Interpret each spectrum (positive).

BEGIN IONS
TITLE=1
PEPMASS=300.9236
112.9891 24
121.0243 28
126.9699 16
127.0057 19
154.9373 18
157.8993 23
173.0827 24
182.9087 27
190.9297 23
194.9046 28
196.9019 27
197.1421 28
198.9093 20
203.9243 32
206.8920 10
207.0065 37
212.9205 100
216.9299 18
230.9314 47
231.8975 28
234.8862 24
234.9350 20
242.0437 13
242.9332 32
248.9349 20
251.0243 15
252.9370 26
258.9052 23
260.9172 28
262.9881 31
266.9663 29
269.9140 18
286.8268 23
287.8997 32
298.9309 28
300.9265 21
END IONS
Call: Likely inorganic or metal-containing ion. (p = 0.65). Observed at 5.3 min.

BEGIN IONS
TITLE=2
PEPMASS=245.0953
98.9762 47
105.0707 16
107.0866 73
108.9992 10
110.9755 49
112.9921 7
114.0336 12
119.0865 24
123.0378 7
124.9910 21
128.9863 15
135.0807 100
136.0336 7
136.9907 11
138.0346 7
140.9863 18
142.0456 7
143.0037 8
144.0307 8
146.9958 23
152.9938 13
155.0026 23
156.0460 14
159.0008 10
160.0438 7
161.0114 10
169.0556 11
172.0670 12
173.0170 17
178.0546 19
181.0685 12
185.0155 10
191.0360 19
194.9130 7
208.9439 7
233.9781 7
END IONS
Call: No confident match or formula. Observed at 5.5 min.

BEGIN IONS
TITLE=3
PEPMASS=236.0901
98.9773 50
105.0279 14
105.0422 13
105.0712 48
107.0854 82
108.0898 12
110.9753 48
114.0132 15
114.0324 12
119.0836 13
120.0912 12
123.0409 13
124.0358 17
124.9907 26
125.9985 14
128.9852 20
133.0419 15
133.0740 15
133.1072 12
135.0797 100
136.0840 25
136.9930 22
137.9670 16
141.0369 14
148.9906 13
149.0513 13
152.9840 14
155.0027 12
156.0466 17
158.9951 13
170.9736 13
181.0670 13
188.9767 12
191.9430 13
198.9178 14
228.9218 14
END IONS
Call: Not annotated. Observed at 5.6 min.

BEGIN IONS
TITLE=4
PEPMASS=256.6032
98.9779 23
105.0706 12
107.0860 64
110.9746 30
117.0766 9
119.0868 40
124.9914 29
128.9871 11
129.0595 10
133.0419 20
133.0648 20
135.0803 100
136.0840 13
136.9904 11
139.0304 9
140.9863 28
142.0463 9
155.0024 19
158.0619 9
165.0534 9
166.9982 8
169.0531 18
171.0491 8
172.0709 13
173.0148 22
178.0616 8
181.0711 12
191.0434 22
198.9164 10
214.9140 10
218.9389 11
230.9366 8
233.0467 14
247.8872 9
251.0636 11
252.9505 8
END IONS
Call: No confident match or formula. Observed at 5.6 min.

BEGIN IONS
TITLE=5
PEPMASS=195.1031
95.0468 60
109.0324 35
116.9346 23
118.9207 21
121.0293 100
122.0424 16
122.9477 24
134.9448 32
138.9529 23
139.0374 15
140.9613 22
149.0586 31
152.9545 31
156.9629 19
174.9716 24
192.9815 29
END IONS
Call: Ion C11H15O3+, likely [M+H]+ of C11H14O3; structure open. Some main peaks are unassigned, so the spectrum may be mixed. Observed at 5.6 min.

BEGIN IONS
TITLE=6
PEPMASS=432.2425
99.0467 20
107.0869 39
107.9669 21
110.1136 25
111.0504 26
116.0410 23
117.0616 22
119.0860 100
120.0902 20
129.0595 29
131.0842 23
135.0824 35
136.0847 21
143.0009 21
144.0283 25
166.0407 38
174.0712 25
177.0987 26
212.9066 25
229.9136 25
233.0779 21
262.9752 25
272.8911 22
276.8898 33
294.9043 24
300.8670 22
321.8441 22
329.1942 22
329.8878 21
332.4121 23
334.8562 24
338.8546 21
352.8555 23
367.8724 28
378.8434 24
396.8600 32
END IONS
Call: Unassigned. Observed at 5.6 min.

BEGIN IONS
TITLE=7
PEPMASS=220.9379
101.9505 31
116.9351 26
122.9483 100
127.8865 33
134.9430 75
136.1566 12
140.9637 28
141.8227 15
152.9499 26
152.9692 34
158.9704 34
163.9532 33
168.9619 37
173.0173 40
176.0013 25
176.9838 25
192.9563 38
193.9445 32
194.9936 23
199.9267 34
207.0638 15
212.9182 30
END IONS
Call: Likely inorganic or metal-containing ion. (p = 0.65). Observed at 5.7 min.

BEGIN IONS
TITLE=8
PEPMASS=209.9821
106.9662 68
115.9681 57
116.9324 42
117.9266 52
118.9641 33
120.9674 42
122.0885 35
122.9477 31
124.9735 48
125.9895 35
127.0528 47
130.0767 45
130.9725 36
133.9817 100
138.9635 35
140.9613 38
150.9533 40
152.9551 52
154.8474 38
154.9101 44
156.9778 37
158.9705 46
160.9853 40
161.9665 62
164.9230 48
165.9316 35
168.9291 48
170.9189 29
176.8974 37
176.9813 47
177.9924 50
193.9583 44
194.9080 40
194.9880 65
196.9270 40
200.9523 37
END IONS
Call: Likely inorganic or metal-containing ion. (p = 0.65). Observed at 5.8 min.

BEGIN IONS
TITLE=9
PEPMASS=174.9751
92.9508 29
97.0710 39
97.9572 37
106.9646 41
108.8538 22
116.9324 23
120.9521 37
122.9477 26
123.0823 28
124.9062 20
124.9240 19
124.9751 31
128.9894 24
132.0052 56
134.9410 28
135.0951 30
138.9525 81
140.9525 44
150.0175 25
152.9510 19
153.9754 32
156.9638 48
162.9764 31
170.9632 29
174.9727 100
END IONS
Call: Likely inorganic or metal-containing ion. (p = 0.65). Observed at 6.0 min.

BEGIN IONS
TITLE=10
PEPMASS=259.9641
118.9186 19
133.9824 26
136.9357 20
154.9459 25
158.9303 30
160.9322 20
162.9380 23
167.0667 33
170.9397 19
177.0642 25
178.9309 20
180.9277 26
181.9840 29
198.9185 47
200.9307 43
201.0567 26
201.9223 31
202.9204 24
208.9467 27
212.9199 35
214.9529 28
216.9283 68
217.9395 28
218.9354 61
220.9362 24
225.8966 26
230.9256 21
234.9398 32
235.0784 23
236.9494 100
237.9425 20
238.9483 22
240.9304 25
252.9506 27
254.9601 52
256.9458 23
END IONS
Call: Likely inorganic or metal-containing ion. (p = 0.65). Observed at 6.0 min.

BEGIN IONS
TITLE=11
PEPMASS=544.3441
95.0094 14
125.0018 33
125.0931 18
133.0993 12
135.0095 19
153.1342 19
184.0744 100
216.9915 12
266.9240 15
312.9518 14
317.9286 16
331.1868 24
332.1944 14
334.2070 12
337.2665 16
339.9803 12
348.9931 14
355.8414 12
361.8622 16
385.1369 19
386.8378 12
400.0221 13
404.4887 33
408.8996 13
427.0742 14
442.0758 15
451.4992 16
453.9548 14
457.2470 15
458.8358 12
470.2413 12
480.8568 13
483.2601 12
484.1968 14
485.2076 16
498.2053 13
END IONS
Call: Composition C28H51NO7P+; not identified further. Some main peaks are unassigned, so the spectrum may be mixed. Observed at 6.0 min.

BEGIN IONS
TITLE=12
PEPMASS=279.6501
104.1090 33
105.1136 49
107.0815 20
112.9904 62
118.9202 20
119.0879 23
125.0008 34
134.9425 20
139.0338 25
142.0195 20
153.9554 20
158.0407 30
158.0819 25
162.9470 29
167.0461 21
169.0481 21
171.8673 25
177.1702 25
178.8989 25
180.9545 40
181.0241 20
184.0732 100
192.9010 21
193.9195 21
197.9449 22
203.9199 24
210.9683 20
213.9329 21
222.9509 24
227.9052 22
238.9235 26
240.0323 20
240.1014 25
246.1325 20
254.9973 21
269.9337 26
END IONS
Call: No confident match or formula. Observed at 6.0 min.

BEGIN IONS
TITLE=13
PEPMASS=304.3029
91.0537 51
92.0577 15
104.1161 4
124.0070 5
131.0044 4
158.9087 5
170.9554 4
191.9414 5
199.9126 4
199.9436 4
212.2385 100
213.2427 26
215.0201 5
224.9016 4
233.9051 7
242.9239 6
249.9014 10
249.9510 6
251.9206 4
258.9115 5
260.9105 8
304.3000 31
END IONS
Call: [M]+ of C21H38N; a weak lead is Benzododecinium, CCCCCCCCCCCC[N+](C)(C)Cc1ccccc1 or something close to it. Class: Benzene and substituted derivatives. This scan alone may not settle the call. (p = 0.58). Observed at 6.0 min.
Structure candidates for C21H38N [M]+, most likely first: Benzododecinium, CCCCCCCCCCCC[N+](C)(C)Cc1ccccc1, p=0.58 | benzyl-butyl-methyl-nonylazanium, CCCCCCCCC[N+](C)(CCCC)Cc1ccccc1, p=0.03 | other, p=0.39
Annotated peaks: 91.0537: C7H7+ | 212.2385: C14H30N+ loss of C7H8 | 304.3000: precursor

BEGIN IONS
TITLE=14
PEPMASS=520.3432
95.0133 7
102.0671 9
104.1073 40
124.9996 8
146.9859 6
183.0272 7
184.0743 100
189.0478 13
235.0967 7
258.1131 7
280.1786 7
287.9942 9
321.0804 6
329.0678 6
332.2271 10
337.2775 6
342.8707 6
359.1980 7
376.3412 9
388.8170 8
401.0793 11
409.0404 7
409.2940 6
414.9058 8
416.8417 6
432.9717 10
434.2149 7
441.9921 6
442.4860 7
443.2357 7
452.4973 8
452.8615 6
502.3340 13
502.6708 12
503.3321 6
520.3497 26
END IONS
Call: Probably LPC 18:2, C26H50NO7P, as [M+H]+. (p = 0.73). Observed at 6.1 min.
Annotated peaks: 95.0133: C5H3O2+ | 104.1073: C5H14NO+ | 124.9996: C2H6O4P+ | 184.0743: C5H15NO4P+ | 235.0967: C13H15O4+ | 258.1131: C15H16NO3+ | 359.1980: C18H32O5P+ loss of C8H19NO2 | 502.3340: C26H49NO6P+ loss of H2O

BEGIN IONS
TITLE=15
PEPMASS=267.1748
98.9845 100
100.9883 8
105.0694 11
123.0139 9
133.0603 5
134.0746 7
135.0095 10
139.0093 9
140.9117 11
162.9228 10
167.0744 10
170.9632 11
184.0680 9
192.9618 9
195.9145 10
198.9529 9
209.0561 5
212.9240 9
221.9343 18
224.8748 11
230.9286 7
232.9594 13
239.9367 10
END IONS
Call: Best ion formula, uncertain: C12H28O4P+. Class: Organic phosphoric acids and derivatives. (p = 0.66). Observed at 6.1 min.
Annotated peaks: 98.9845: H4O4P+ loss of C12H24

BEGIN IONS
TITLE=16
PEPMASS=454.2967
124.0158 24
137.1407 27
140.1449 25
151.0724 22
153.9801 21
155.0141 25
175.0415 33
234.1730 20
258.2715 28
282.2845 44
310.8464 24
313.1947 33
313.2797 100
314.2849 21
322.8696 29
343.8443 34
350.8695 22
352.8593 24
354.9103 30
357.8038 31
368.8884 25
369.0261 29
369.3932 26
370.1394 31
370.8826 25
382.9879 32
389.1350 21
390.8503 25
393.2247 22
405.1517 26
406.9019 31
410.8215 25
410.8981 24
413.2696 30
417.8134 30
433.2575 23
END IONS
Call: Best ion formula, uncertain: C21H45NO7P+. Some main peaks are unassigned, so the spectrum may be mixed. Observed at 6.2 min.

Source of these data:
Organism or sample type: Homo sapiens
Acquired on: maXis
Preparation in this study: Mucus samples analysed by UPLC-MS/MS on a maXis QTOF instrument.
Material: sinus mucus
Data set: CF sinusitis samples
MassIVE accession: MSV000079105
